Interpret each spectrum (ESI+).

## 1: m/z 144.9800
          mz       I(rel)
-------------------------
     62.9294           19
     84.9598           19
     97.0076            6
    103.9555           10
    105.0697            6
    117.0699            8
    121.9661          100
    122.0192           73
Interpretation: Reads as inorganic or metal-containing ion. RT 6.0 min.

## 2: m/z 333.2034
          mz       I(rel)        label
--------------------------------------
     69.0702           10      C5H9+
     81.0700           10      C6H9+
     91.0541            6      C7H7+
     93.0701            8      C7H9+
     95.0856           10     C7H11+
    121.1008            8     C9H13+
    135.1165           10    C10H15+
    172.7949            7
    215.8974            6
    315.1940           79 C18H28NaO3+
    315.2286           12
    333.2040          100  precursor
Interpretation: Ion formula probably C18H30NaO4+. RT 6.0 min.

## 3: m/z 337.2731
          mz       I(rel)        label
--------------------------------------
     55.0549           19      C4H7+
     57.0340           19     C3H5O+
     67.0546          100      C5H7+
     69.0703           62      C5H9+
     79.0547           16      C6H7+
     81.0701           97      C6H9+
     83.0857           18     C6H11+
     91.0546           15      C7H7+
     93.0701           55      C7H9+
     95.0855           90     C7H11+
    105.0703           12      C8H9+
    107.0856           24     C8H11+
    109.1012           77     C8H13+
    119.0853           14     C9H11+
    121.1013           22     C9H13+
    133.1018           18    C10H13+
    135.1171           12    C10H15+
    181.0843           22
    209.1330           19
    315.9507           13
    319.2286           16
    337.2726           92  precursor
Interpretation: A weak lead: MG 18:2, C21H38O4, [M+H-H2O]+. RT 6.1 min.

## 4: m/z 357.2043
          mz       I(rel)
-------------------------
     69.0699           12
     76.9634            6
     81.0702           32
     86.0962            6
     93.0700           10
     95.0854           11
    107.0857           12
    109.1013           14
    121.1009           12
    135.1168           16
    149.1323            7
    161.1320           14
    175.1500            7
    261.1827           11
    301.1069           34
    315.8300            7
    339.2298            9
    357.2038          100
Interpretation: Small ions: 161.1320 C12H17+, 149.1323 C11H17+, 135.1168 C10H15+, 121.1009 C9H13+, 109.1013 C8H13+, 107.0857 C8H11+, 95.0854 C7H11+, 93.0700 C7H9+, 86.0962 C5H12N+, 81.0702 C6H9+, 69.0699 C5H9+. Often a marker: 86.0962 (leucine or isoleucine immonium); isomers are possible. Formula: undetermined. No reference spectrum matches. RT 6.1 min.

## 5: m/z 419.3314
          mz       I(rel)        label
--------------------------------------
     81.0702           13      C6H9+
     93.0698           24      C7H9+
     95.0857           58     C7H11+
    105.0699           21      C8H9+
    107.0855           33     C8H11+
    109.1014           37     C8H13+
    119.0854           29     C9H11+
    121.1013           23     C9H13+
    133.1012           23    C10H13+
    135.1168           12    C10H15+
    145.1008           10    C11H13+
    147.1170           22    C11H15+
    159.1169           33    C12H15+
    161.1322           11    C12H17+
    165.0909           10
    173.1325           11    C13H17+
    187.1477           23    C14H19+
    189.1644           11    C14H21+
    199.1478           23    C15H19+
    201.1640           28    C15H21+
    281.2245           10
    419.3287          100  precursor
Interpretation: Ion formula probably C30H43O+. RT 6.1 min.

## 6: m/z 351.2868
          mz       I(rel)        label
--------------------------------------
     69.0703            7      C5H9+
     81.0701           11      C6H9+
     90.9591            6
     93.0699           11      C7H9+
     95.0855           29     C7H11+
    145.1237            7
    214.8819            9
    280.8290            8
    351.2880          100  precursor
Interpretation: Ion formula probably C20H40NaO3+. RT 6.1 min.
Candidates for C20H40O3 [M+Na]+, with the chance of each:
Glycol stearate, CCCCCCCCCCCCCCCCCC(=O)OCCO, p=42%
none of these, p=58%

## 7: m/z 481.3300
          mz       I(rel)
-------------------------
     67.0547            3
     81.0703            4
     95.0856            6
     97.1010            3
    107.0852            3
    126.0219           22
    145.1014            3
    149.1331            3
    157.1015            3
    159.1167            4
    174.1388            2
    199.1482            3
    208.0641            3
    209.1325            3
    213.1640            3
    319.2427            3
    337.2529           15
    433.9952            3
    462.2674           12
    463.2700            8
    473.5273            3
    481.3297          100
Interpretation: Small ions: 159.1167 C12H15+, 157.1015 C12H13+, 149.1331 C11H17+, 145.1014 C11H13+, 107.0852 C8H11+, 97.1010 C7H13+, 95.0856 C7H11+, 81.0703 C6H9+, 67.0547 C5H7+. Formula: undetermined. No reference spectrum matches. RT 6.1 min.

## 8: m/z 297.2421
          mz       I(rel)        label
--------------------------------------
     55.0548           12      C4H7+
     67.0546           62      C5H7+
     69.0702           36      C5H9+
     71.0859           23     C5H11+
     81.0700           88      C6H9+
     83.0856           27     C6H11+
     85.0648           28     C5H9O+
     93.0699           32      C7H9+
     95.0855          100     C7H11+
     97.1013           13     C7H13+
     99.0803           12    C6H11O+
    107.0854           13     C8H11+
    109.1012           43     C8H13+
    121.1012           43     C9H13+
    123.1170           25     C9H15+
    133.1012           12    C10H13+
    135.1168           26    C10H15+
    158.9286           13
    232.9281           15
    261.2224           13   C18H29O+
    279.2316           39  C18H31O2+
    297.2417           36  precursor
Interpretation: A weak lead: FA 18:1;O2, C18H34O4, [M+H-H2O]+. RT 6.1 min.

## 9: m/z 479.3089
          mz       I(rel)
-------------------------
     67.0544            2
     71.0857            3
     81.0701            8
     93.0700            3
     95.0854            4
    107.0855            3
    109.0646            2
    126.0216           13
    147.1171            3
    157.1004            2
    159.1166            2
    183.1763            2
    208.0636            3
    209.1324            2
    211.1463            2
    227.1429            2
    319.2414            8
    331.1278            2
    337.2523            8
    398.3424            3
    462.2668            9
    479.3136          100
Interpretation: Small ions: 159.1166 C12H15+, 157.1004 C12H13+, 147.1171 C11H15+, 109.0646 C7H9O+, 107.0855 C8H11+, 95.0854 C7H11+, 93.0700 C7H9+, 81.0701 C6H9+, 71.0857 C5H11+, 67.0544 C5H7+. Formula: undetermined. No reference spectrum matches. RT 6.1 min.

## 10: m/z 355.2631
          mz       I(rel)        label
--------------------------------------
     81.0702            8      C6H9+
     93.0698            8      C7H9+
     95.0852            6     C7H11+
    105.0697            7      C8H9+
    107.0855           25     C8H11+
    109.1012           19     C8H13+
    119.0853           17     C9H11+
    135.1166            7    C10H15+
    145.1012            9    C11H13+
    147.1169            9    C11H15+
    159.1167            9    C12H15+
    161.1326            7    C12H17+
    173.1332            7    C13H17+
    179.0342           34
    187.1482            8    C14H19+
    199.1478            5    C15H19+
    213.1634            6    C16H21+
    264.0105            5
    299.0913            7
    305.8148            5
    337.2515           10   C24H33O+
    355.2629          100  precursor
Interpretation: Ion formula C24H35O2+; adduct and structure open. RT 6.1 min.

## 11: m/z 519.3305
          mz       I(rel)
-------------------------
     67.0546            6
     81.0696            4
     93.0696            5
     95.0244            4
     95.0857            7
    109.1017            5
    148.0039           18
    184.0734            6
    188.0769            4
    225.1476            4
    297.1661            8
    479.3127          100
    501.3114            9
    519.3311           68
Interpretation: Small ions: 109.1017 C8H13+, 95.0857 C7H11+, 93.0696 C7H9+, 67.0546 C5H7+. Formula: undetermined. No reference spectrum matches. RT 6.1 min.

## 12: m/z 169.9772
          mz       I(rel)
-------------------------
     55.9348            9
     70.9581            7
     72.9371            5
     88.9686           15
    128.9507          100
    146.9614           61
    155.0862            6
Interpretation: Reads as inorganic or metal-containing ion. RT 6.1 min.

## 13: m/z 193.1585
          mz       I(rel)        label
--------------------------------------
     58.0656           23
     67.0546           12      C5H7+
     70.9420            5
     81.0337            5     C5H5O+
     81.0700           19      C6H9+
     91.0539            8      C7H7+
     95.0856           28     C7H11+
    105.0698           19      C8H9+
    107.0855           14     C8H11+
    109.1012            8     C8H13+
    111.9684           29
    119.0855           34     C9H11+
    121.1012            9     C9H13+
    123.0439           10
    129.9791           12
    133.1012           40    C10H13+
    135.0441           67
    135.1170           14    C10H15+
    147.1170           23    C11H15+
    149.1327            5    C11H17+
    175.1481          100    C13H19+
    193.1585           44  precursor
Interpretation: C13H21O+; most likely C13H20O as [M+H]+. No structure assigned. RT 6.2 min.

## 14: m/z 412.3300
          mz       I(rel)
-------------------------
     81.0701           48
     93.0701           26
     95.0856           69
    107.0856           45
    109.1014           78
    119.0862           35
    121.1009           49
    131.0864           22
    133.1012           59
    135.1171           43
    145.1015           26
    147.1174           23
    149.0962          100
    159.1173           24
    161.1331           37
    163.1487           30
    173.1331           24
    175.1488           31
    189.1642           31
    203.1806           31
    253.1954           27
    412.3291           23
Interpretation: Small ions: 173.1331 C13H17+, 163.1487 C12H19+, 161.1331 C12H17+, 159.1173 C12H15+, 149.0962 C10H13O+, 147.1174 C11H15+, 145.1015 C11H13+, 135.1171 C10H15+, 133.1012 C10H13+, 121.1009 C9H13+, 119.0862 C9H11+, 109.1014 C8H13+, 107.0856 C8H11+, 95.0856 C7H11+, 93.0701 C7H9+, 81.0701 C6H9+. Formula: undetermined. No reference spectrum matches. RT 6.2 min.

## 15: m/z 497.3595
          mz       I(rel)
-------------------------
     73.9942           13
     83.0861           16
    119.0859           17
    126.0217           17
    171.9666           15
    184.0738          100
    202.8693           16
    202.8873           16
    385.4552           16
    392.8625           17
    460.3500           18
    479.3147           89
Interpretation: Small ions: 119.0859 C9H11+, 83.0861 C6H11+. Formula: undetermined. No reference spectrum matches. RT 6.2 min.

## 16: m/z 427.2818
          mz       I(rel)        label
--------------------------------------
     69.0702           10      C5H9+
     81.0702           19      C6H9+
     83.0855            5     C6H11+
     93.0700            5      C7H9+
     95.0856           23     C7H11+
    107.0855           14     C8H11+
    109.1012           22     C8H13+
    119.0855            9     C9H11+
    121.1014           17     C9H13+
    123.1171           12     C9H15+
    133.1013           11    C10H13+
    135.1171           11    C10H15+
    145.1014            9    C11H13+
    149.0962           13   C10H13O+
    149.1326            9    C11H17+
    159.1167           10    C12H15+
    161.1324           10    C12H17+
    175.1484            9    C13H19+
    177.1636           18    C13H21+
    189.1630           18    C14H21+
    201.1639            9    C15H21+
    427.2811          100  precursor
Interpretation: Ion formula probably C25H40NaO4+. RT 6.2 min.

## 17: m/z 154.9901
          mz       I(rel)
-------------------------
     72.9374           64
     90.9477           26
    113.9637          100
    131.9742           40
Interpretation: Reads as inorganic or metal-containing ion. RT 6.2 min.

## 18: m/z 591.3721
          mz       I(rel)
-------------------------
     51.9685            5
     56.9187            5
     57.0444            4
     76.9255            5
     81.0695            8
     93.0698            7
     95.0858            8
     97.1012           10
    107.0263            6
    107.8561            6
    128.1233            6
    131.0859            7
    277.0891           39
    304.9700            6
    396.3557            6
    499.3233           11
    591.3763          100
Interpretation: Small ions: 131.0859 C10H11+, 97.1012 C7H13+, 95.0858 C7H11+, 93.0698 C7H9+, 81.0695 C6H9+, 57.0444 C2H5N2+. Formula: undetermined. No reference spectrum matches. RT 6.2 min.

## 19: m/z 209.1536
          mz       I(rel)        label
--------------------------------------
     57.0704            2      C4H9+
     67.0547            9      C5H7+
     79.0546            1      C6H7+
     81.0701           14      C6H9+
     83.0493            2     C5H7O+
     84.9597           14
     93.0699            3      C7H9+
     95.0856           13     C7H11+
     99.0801            1    C6H11O+
    102.9701            2
    107.0854            6     C8H11+
    109.1012            3     C8H13+
    110.1041            2
    117.9593            7
    121.1012            1     C9H13+
    143.9965            3
    147.1167            2    C11H15+
    149.0594            3
    149.1325            3    C11H17+
    162.0543            5
    173.1321            2    C13H17+
    209.1535          100  precursor
Interpretation: Ion formula C13H21O2+; adduct and structure open. RT 6.2 min.

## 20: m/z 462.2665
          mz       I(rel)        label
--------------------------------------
     81.0701            9      C6H9+
     85.0646            8     C5H9O+
     93.0702            9      C7H9+
     95.0856           23     C7H11+
    107.0856           19     C8H11+
    119.0858            7     C9H11+
    126.0220          100  C2H8NO3S+
    131.0861            7    C10H11+
    133.1011            8    C10H13+
    145.1012           15    C11H13+
    159.1171           20    C12H15+
    185.1330            7    C14H17+
    199.1481           20    C15H19+
    208.0641           25 C7H14NO4S+
    209.1325           41    C16H17+
    213.1641           16    C16H21+
    227.1432           34   C16H19O+
    227.1803           16    C17H23+
    319.2411           58    C24H31+
    337.2523           75   C24H33O+
    338.2560            9
    462.2664           74  precursor
Interpretation: Ion formula probably C26H40NO4S+. RT 6.3 min.

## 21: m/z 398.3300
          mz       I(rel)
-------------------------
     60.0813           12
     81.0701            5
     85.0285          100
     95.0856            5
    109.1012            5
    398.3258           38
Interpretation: Small ions: 85.0285 C4H5O2+, 81.0701 C6H9+, 60.0813 C3H10N+. Often a marker: 85.0285 (the acylcarnitine marker); isomers are possible. Formula: undetermined. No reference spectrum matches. RT 6.3 min.

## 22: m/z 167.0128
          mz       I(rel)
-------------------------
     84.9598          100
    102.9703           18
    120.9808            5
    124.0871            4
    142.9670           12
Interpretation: Reads as inorganic or metal-containing ion. RT 6.3 min.

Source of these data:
Sample origin: Mus musculus
Instrument: Q Exactive
Preparation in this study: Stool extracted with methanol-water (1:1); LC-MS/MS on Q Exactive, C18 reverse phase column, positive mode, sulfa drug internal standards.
Run details: extract: methanol-water (1:1); sleep: sleep deprivation; treatment: BBS (control); latitude and longitude as deposited: 42.06 N, 87.67 W; strain: C57BL/6N; material: stool; method: C18 reverse phase, positive mode, Q Exactive; time: necropsy
Project: ONR Primary - Stool
MassIVE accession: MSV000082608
